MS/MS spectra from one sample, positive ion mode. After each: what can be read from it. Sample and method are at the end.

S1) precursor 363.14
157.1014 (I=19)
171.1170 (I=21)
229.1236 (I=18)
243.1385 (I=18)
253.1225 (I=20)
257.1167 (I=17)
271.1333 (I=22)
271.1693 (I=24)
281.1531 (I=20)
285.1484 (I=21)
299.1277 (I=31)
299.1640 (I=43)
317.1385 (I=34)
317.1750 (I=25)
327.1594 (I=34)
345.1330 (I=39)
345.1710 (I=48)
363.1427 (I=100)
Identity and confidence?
By mass alone: 171.1170 C13H15+. Retention 5.7 min.

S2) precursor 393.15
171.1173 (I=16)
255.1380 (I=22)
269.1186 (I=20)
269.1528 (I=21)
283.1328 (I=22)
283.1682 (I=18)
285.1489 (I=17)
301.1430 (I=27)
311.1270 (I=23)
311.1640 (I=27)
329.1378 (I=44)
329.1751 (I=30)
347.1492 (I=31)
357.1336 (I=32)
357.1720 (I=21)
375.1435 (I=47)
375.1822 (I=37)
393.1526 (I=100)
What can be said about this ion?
Likely calcium adduct ion: CaC15H31NO6S+. Estimated probability 0.52. Retention 5.7 min.

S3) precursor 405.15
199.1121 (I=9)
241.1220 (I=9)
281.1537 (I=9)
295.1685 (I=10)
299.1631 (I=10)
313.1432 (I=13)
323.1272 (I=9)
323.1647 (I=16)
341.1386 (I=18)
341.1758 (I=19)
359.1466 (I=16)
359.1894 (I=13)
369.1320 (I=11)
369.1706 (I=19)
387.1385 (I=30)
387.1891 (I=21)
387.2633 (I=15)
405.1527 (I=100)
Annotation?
Likely calcium adduct ion: CaC16H31NO6S+. Estimated probability 0.61. Retention 5.7 min.

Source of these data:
Source given for the study: environmental samples
Acquired on: Q Exactive
Study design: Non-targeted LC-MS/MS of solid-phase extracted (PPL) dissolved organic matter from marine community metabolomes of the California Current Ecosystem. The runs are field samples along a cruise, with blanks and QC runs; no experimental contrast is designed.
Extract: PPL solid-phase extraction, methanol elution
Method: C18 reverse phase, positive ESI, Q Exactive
Latitude and longitude as deposited: 34.85 N, 121.50 W
Material: seawater dissolved organic matter
Title: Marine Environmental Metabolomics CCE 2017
